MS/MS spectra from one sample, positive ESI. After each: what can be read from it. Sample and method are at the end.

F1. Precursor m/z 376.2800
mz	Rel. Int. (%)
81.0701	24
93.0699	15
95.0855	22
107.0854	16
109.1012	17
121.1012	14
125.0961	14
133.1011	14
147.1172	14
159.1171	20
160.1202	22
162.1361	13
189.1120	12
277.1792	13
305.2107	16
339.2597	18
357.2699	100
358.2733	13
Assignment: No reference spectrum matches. Formula: undetermined. Small ions: 159.1171 C12H15+, 147.1172 C11H15+, 109.1012 C8H13+, 107.0854 C8H11+, 95.0855 C7H11+, 93.0699 C7H9+, 81.0701 C6H9+. Observed at 3.9 min.

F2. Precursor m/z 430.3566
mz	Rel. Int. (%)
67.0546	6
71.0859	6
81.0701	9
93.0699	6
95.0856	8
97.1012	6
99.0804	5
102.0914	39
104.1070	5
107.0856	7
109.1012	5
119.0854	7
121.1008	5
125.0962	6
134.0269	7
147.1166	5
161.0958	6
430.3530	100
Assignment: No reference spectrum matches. Formula: undetermined. Small ions: 147.1166 C11H15+, 119.0854 C9H11+, 109.1012 C8H13+, 107.0856 C8H11+, 104.1070 C5H14NO+, 97.1012 C7H13+, 95.0856 C7H11+, 93.0699 C7H9+, 81.0701 C6H9+, 71.0859 C5H11+, 67.0546 C5H7+. Observed at 3.9 min.

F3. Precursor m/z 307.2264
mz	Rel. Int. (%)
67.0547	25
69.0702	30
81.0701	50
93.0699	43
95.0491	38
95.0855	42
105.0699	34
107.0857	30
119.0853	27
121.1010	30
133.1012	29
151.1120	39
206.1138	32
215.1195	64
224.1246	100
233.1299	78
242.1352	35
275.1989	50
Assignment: The ion is C19H31O3+. Observed at 3.9 min.
Peaks: 275.1989 C18H27O2+; 151.1120 C10H15O+; 119.0853 C9H11+; 107.0857 C8H11+; 105.0699 C8H9+; 95.0855 C7H11+; 95.0491 C6H7O+; 93.0699 C7H9+; 81.0701 C6H9+; 69.0702 C5H9+; 67.0547 C5H7+
Ranked candidates for C19H30O3 [M+H]+: Oxandrolone, CC12COC(=O)CC1CCC1C2CCC2(C)C1CCC2(C)O (0.10); Androstenetriol, CC12CCC(O)CC1=CCC1C2CCC2(C)C(O)C(O)CC12 (0.05); none of these (0.85)

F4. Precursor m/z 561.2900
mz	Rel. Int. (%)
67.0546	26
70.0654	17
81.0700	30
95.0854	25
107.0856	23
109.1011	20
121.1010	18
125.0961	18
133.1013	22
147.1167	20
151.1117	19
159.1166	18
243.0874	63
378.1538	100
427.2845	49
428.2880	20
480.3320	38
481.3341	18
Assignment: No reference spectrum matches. Formula: undetermined. Small ions: 159.1166 C12H15+, 147.1167 C11H15+, 109.1011 C8H13+, 107.0856 C8H11+, 95.0854 C7H11+, 81.0700 C6H9+, 70.0654 C4H8N+, 67.0546 C5H7+. Often a marker: 70.0654 (proline immonium); isomers are possible. Observed at 3.9 min.

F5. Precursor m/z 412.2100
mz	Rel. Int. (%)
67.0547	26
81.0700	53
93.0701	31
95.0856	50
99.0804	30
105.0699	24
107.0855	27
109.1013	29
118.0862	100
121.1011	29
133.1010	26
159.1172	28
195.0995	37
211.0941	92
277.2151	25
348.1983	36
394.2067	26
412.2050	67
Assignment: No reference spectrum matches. Formula: undetermined. Small ions: 159.1172 C12H15+, 118.0862 C5H12NO2+, 109.1013 C8H13+, 107.0855 C8H11+, 105.0699 C8H9+, 95.0856 C7H11+, 93.0701 C7H9+, 81.0700 C6H9+, 67.0547 C5H7+. Observed at 4.0 min.

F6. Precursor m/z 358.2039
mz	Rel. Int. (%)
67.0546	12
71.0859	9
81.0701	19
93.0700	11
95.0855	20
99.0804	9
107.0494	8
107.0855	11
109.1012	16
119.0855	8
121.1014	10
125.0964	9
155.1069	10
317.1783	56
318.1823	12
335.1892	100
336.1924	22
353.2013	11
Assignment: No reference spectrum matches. Formula: undetermined. Small ions: 119.0855 C9H11+, 109.1012 C8H13+, 107.0855 C8H11+, 95.0855 C7H11+, 93.0700 C7H9+, 81.0701 C6H9+, 71.0859 C5H11+, 67.0546 C5H7+. Observed at 4.2 min.

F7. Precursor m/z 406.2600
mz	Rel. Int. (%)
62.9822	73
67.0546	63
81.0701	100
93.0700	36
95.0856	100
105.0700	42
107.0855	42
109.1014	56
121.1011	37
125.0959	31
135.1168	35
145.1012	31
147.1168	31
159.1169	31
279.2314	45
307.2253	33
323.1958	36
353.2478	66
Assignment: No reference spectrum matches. Formula: undetermined. Small ions: 159.1169 C12H15+, 147.1168 C11H15+, 145.1012 C11H13+, 135.1168 C10H15+, 109.1014 C8H13+, 107.0855 C8H11+, 105.0700 C8H9+, 95.0856 C7H11+, 93.0700 C7H9+, 81.0701 C6H9+, 67.0546 C5H7+. Observed at 4.2 min.

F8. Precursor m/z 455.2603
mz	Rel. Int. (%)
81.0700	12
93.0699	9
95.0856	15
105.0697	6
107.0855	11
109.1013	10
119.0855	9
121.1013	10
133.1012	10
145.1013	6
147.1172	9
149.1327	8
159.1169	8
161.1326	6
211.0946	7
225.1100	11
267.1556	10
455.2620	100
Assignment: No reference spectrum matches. Tentative formulas, best first: C19H39N2O10+ 0.11. Small ions: 161.1326 C12H17+, 159.1169 C12H15+, 149.1327 C11H17+, 147.1172 C11H15+, 145.1013 C11H13+, 119.0855 C9H11+, 109.1013 C8H13+, 107.0855 C8H11+, 105.0697 C8H9+, 95.0856 C7H11+, 93.0699 C7H9+, 81.0700 C6H9+. Observed at 4.2 min.

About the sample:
Organism: Mus musculus
Mass spectrometer: Q Exactive
Preparation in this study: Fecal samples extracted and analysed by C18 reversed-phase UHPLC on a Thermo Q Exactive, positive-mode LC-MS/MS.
Method: C18 RP UHPLC, Q Exactive, positive mode
Time: before sleep disruption
Strain: C57BL/6N
Treatment: control (no sleep disruption)
Latitude and longitude as deposited: 42.06 N, 87.67 W
Medium: regular chow diet
Material: feces
Data set: ONR MouseStudy
Tags: Sleep Disruption
Repository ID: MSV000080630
